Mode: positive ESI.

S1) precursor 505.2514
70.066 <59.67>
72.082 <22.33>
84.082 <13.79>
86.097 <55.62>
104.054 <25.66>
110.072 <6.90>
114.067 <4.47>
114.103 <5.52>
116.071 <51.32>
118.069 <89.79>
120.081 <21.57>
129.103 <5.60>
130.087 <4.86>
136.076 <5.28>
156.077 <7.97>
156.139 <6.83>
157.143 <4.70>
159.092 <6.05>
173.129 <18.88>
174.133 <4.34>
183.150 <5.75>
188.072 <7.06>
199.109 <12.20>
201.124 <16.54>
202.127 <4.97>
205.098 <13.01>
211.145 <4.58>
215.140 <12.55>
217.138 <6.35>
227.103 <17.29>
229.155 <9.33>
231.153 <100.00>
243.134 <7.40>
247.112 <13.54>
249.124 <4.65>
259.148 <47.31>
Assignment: Low-mass fragments fit 159.092 C10H11N2+, 156.077 C6H10N3O2+, 136.076 C8H10NO+, 120.081 C8H10N+, 116.071 C5H10NO2+, 114.103 C5H12N3+, 110.072 C5H8N3+, 86.097 C5H12N+, 84.082 C5H10N+, 72.082 C4H10N+, 70.066 C4H8N+. Often a marker: 120.081 (phenylalanine immonium), 86.097 (leucine or isoleucine immonium), 70.066 (proline immonium); isomers are possible. RT = 634 s

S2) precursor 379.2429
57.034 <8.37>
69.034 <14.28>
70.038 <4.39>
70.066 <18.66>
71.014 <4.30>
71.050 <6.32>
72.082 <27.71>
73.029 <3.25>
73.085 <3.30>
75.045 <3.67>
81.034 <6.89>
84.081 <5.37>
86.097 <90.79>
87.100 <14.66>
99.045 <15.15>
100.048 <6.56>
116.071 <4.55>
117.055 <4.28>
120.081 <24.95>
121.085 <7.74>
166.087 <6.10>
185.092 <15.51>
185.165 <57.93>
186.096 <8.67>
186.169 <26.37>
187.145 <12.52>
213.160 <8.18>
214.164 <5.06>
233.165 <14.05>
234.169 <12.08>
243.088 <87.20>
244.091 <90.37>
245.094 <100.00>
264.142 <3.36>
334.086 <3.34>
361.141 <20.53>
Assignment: Composition C20H32N3O4+; not identified further. What was isolated is the M+1 isotope of that ion. RT = 635 s

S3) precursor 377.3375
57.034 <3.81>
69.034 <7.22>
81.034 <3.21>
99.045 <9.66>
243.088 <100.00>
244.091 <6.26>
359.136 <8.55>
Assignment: Low-mass fragments fit 99.045 C5H7O2+, 69.034 C4H5O+. RT = 635 s

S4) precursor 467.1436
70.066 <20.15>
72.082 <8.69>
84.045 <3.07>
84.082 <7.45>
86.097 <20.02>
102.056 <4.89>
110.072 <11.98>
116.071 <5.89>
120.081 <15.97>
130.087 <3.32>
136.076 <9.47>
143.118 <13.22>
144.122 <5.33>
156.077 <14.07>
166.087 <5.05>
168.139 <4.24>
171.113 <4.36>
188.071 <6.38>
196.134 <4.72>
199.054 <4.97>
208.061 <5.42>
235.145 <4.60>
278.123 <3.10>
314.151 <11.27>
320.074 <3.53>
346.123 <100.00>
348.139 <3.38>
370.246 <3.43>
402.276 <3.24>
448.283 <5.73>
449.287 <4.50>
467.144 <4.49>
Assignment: Ion formula probably C20H27N4O5S2+. RT = 636 s.
Peak assignments: 70.066 C4H8N+; 72.082 C4H10N+; 84.082 C5H10N+; 86.097 C5H12N+; 102.056 C4H8NO2+; 110.072 C5H8N3+; 116.071 C5H10NO2+; 120.081 C8H10N+; 136.076 C8H10NO+; 143.118 C7H15N2O+; 156.077 C6H10N3O2+; 166.087 C9H12NO2+; 168.139 C10H18NO+; 171.113 C8H15N2O2+; 188.071 C11H10NO2+; 196.134 C11H18NO2+; 208.061 C10H10NO4+; 235.145 C13H19N2O2+; 314.151 C17H20N3O3+; 346.123 C17H20N3O3S+; 467.144 C20H27N4O5S2+ precursor

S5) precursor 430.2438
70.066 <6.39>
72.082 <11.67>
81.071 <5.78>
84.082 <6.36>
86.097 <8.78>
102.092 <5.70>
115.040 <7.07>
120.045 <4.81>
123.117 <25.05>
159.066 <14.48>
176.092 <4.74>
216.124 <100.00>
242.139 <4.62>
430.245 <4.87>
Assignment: Likely COC(=O)CCC(=O)OCCN1C(C)(C)CC(OC(=O)CCC(=O)OC)CC1(C)C (C21H35NO8, [M+H]+). RT = 636 s.
Possible structures for C21H35NO8 [M+H]+ (probability): COC(=O)CCC(=O)OCCN1C(C)(C)CC(OC(=O)CCC(=O)OC)CC1(C)C: 76%; other: 24%
Peak assignments: 70.066 C4H8N+; 72.082 C4H10N+; 81.071 C6H9+; 84.082 C5H10N+ tetrahydropyridinium (piperidine type); 86.097 C5H12N+; 102.092 C5H12NO+; 115.040 C5H7O3+ (piece *C(=O)CCC(=O)OC); 120.045 C7H6NO+; 123.117 C9H15+; 159.066 C7H11O4+ (piece *CCOC(=O)CCC(=O)OC); 176.092 C7H14NO4+; 216.124 C10H18NO4+; 242.139 C12H20NO4+; 430.245 C21H36NO8+ precursor

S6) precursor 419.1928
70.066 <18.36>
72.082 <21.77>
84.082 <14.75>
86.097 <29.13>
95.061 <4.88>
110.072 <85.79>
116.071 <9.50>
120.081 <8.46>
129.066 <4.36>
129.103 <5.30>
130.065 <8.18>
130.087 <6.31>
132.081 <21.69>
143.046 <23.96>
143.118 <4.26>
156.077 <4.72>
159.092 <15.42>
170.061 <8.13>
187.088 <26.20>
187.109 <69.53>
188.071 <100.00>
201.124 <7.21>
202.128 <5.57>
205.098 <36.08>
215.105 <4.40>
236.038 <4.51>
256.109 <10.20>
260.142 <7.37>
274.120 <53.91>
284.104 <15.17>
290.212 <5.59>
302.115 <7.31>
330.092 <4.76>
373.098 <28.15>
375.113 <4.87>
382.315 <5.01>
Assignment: Tentatively CC(C)C(N)C(=O)NC(Cc1c[nH]c2ccccc12)C(=O)NC(CC(=O)O)C(=O)O or a related isomer (C20H26N4O6, [M+H]+). RT = 634 s.
Peak assignments: 70.066 C4H8N+; 72.082 C4H10N+; 84.082 C5H10N+; 86.097 C5H12N+; 95.061 C5H7N2+; 110.072 C5H8N3+; 116.071 C5H10NO2+; 120.081 C8H10N+; 129.066 C5H9N2O2+; 129.103 C6H13N2O+; 130.065 C9H8N+; 130.087 C6H12NO2+; 132.081 C9H10N+; 143.046 C5H7N2O3+; 143.118 C7H15N2O+; 156.077 C6H10N3O2+; 159.092 C10H11N2+; 170.061 C11H8NO+; 187.088 C11H11N2O+; 187.109 C8H15N2O3+; 188.071 C11H10NO2+; 201.124 C9H17N2O3+; 205.098 C11H13N2O2+; 215.105 C9H15N2O4+; 256.109 C14H14N3O2+; 274.120 C14H16N3O3+; 284.104 C15H14N3O3+; 302.115 C15H16N3O4+

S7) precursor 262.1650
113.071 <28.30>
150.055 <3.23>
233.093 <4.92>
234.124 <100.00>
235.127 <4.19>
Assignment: Ion formula probably C12H24NO5+. This scan alone may not settle the call. Some main peaks are unassigned, so the spectrum may be mixed. RT = 637 s

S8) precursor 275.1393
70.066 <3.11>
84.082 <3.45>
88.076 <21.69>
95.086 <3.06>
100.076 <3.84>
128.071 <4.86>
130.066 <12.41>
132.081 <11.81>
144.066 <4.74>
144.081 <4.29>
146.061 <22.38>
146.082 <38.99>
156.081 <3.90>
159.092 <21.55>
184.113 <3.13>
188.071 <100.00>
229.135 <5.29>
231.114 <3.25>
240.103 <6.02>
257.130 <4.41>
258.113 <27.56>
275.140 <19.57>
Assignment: Ion formula probably C15H19N2O3+. This scan alone may not settle the call. RT = 637 s.
Peak assignments: 88.076 C4H10NO+; 128.071 C6H10NO2+; 130.066 C9H8N+; 132.081 C9H10N+; 144.066 C6H10NO3+; 144.081 C10H10N+; 146.061 C9H8NO+; 146.082 C6H12NO3+; 159.092 C10H11N2+; 188.071 C11H10NO2+ (loss of C4H9NO); 229.135 C14H17N2O+ (loss of CH2O2); 240.103 C15H14NO2+ (loss of H2O + NH3); 257.130 C15H17N2O2+ (loss of H2O); 258.113 C15H16NO3+ (loss of NH3); 275.140 C15H19N2O3+ precursor

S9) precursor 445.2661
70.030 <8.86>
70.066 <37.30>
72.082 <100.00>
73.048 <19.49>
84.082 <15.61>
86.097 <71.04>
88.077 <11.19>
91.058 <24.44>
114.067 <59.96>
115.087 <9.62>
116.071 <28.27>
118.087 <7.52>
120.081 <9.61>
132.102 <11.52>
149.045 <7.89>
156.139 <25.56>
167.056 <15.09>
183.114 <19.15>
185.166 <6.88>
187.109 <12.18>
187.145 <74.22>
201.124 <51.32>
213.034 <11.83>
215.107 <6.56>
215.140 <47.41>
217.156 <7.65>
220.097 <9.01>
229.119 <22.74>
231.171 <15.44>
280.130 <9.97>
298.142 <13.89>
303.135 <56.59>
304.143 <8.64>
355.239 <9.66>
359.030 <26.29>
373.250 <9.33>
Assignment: Low-mass fragments fit 149.045 C5H9O5+, 120.081 C8H10N+, 118.087 C5H12NO2+, 116.071 C5H10NO2+, 115.087 C5H11N2O+, 114.067 C4H8N3O+, 88.077 C4H10NO+, 86.097 C5H12N+, 84.082 C5H10N+, 72.082 C4H10N+, 70.066 C4H8N+, 70.030 C3H4NO+. Often a marker: 86.097 (leucine or isoleucine immonium), 84.082 (lysine or pipecolate immonium), 70.066 (proline immonium); isomers are possible. RT = 636 s

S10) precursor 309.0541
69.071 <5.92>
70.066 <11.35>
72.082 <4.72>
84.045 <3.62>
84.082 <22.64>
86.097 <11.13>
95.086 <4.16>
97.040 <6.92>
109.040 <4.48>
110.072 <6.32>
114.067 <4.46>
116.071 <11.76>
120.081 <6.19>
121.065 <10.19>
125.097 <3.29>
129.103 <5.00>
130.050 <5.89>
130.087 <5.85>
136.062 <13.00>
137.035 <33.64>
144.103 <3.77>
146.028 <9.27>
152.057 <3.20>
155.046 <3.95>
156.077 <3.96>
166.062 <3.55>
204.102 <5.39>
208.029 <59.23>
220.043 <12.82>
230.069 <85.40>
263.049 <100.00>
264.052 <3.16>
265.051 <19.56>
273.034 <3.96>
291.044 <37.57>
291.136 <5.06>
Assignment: Ion formula probably C13H13N2O5S+. RT = 634 s.
Peak assignments: 69.071 C5H9+; 70.066 C4H8N+; 97.040 C4H5N2O+; 109.040 C5H5N2O+; 120.081 C8H10N+; 121.065 C8H9O+; 130.050 C5H8NO3+; 137.035 C6H5N2O2+; 146.028 C5H8NO2S+; 220.043 C11H10NO2S+ (loss of C2H3NO3); 230.069 C12H10N2O3+•; 263.049 C12H11N2O3S+ (loss of CH2O2); 291.044 C13H11N2O4S+ (loss of H2O)

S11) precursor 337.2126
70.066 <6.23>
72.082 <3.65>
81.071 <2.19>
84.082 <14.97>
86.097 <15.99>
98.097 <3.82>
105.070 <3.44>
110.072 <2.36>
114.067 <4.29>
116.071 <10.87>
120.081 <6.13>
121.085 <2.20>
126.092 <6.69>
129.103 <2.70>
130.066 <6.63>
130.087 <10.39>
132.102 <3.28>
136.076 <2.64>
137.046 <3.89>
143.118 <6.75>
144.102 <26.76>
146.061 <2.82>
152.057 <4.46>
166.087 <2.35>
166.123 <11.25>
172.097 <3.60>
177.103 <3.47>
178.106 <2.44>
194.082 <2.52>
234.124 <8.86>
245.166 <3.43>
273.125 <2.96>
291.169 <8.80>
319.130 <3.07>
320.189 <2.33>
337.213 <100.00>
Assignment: Ion formula probably C18H29N2O4+. RT = 633 s.
Peak assignments: 70.066 C4H8N+; 72.082 C4H10N+; 81.071 C6H9+; 84.082 C5H10N+; 86.097 C5H12N+; 98.097 C6H12N+; 105.070 C8H9+; 116.071 C5H10NO2+; 120.081 C8H10N+; 126.092 C7H12NO+; 129.103 C6H13N2O+; 130.066 C9H8N+; 130.087 C6H12NO2+; 132.102 C6H14NO2+; 136.076 C8H10NO+; 143.118 C7H15N2O+; 144.102 C7H14NO2+; 146.061 C9H8NO+; 166.087 C9H12NO2+; 166.123 C10H16NO+; 172.097 C8H14NO3+; 177.103 C10H13N2O+; 194.082 C10H12NO3+; 245.166 C15H21N2O+ (loss of C3H8O3); 320.189 C18H26NO4+ (loss of NH3); 337.213 C18H29N2O4+ precursor

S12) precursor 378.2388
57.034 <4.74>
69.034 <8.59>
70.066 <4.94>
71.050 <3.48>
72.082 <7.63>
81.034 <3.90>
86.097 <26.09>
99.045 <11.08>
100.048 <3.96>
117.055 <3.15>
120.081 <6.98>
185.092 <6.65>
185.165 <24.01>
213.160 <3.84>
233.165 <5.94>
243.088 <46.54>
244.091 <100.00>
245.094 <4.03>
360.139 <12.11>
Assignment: Composition C20H32N3O4+; not identified further. RT = 634 s

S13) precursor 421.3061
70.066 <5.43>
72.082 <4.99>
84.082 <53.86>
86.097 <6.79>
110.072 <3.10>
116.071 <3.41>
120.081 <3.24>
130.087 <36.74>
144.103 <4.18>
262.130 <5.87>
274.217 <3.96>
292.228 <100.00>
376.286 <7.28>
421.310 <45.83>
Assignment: Ion formula probably C24H41N2O4+. RT = 636 s.
Peak assignments: 70.066 C4H8N+; 72.082 C4H10N+; 84.082 C5H10N+; 86.097 C5H12N+; 130.087 C6H12NO2+; 144.103 C7H14NO2+; 292.228 C18H30NO2+; 376.286 C23H38NO3+ (loss of CH3NO); 421.310 C24H41N2O4+ precursor

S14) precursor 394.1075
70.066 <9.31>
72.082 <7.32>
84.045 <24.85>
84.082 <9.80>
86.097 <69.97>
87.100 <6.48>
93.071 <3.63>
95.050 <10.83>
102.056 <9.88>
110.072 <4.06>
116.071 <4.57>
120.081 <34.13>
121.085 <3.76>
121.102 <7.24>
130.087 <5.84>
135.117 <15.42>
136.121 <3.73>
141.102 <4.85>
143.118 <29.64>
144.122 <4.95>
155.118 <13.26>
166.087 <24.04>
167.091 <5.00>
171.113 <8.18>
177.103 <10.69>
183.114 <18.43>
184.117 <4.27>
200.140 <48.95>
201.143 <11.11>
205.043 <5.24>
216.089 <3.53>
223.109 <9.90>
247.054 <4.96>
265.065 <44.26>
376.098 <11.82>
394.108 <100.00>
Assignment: Ion formula probably C17H20N3O6S+. RT = 632 s.
Peak assignments: 70.066 C4H8N+; 72.082 C4H10N+; 84.045 C4H6NO+; 84.082 C5H10N+; 86.097 C5H12N+; 93.071 C7H9+; 95.050 C6H7O+; 102.056 C4H8NO2+; 110.072 C5H8N3+; 116.071 C5H10NO2+; 120.081 C8H10N+; 121.102 C9H13+; 130.087 C6H12NO2+; 135.117 C10H15+; 141.102 C7H13N2O+; 143.118 C7H15N2O+; 155.118 C8H15N2O+; 166.087 C9H12NO2+; 171.113 C8H15N2O2+; 177.103 C10H13N2O+; 183.114 C9H15N2O2+; 205.043 C10H9N2OS+; 216.089 C9H14NO5+; 223.109 C11H15N2O3+; 247.054 C12H11N2O2S+; 265.065 C12H13N2O3S+; 376.098 C17H18N3O5S+ (loss of H2O); 394.108 C17H20N3O6S+ precursor

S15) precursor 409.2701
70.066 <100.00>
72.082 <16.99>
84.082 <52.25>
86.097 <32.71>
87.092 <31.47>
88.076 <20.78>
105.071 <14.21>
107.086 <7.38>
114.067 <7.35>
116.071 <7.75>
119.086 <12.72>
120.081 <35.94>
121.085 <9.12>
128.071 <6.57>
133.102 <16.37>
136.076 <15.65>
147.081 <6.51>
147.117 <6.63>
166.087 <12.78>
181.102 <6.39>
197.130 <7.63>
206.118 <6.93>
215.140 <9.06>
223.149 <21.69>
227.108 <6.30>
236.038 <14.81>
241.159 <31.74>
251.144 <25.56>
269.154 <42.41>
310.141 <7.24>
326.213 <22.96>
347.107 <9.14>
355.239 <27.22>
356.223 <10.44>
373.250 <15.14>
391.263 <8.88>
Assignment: Ion formula probably C22H37N2O5+. This scan alone may not settle the call. RT = 634 s.
Peak assignments: 70.066 C4H8N+; 72.082 C4H10N+; 84.082 C5H10N+; 86.097 C5H12N+; 87.092 C4H11N2+; 88.076 C4H10NO+; 105.071 C8H9+; 107.086 C8H11+; 116.071 C5H10NO2+; 119.086 C9H11+; 120.081 C8H10N+; 128.071 C6H10NO2+; 133.102 C10H13+; 136.076 C8H10NO+; 147.081 C10H11O+; 147.117 C11H15+; 166.087 C9H12NO2+; 181.102 C14H13+; 197.130 C10H17N2O2+; 206.118 C12H16NO2+; 215.140 C10H19N2O3+; 223.149 C17H19+; 326.213 C21H28NO2+ (loss of CH9NO3); 355.239 C22H31N2O2+ (loss of 3 H2O); 356.223 C22H30NO3+ (loss of 2 H2O + NH3); 373.250 C22H33N2O3+ (loss of 2 H2O); 391.263 C22H35N2O4+ (loss of H2O)

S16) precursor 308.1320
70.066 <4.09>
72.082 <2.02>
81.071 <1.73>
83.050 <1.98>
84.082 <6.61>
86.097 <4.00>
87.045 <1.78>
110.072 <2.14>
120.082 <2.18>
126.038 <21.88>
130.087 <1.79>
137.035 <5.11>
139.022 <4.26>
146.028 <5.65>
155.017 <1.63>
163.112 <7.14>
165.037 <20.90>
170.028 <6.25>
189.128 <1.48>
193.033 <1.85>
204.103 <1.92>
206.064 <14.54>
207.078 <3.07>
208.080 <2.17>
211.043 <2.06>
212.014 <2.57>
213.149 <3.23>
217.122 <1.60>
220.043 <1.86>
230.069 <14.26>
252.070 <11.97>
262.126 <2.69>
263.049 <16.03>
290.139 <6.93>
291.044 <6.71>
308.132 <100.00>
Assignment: Neutral losses: CH2O2 to 262.126, C4H8 to 252.070. Low-mass fragments fit 130.087 C6H12NO2+, 120.082 C8H10N+, 110.072 C5H8N3+, 87.045 C4H7O2+, 86.097 C5H12N+, 84.082 C5H10N+, 83.050 C5H7O+, 81.071 C6H9+, 72.082 C4H10N+, 70.066 C4H8N+. Often a marker: 86.097 (leucine or isoleucine immonium), 84.082 (lysine or pipecolate immonium), 70.066 (proline immonium); isomers are possible. RT = 631 s

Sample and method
Organism or sample type: Mus musculus
MS platform: Q-Exactive
Study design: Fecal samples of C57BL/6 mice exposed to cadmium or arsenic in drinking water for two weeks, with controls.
Run details: material: feces; strain: C57BL/6; medium: drinking water; time: 2 weeks exposure; method: nanoLC Q-Exactive positive DDA
Study: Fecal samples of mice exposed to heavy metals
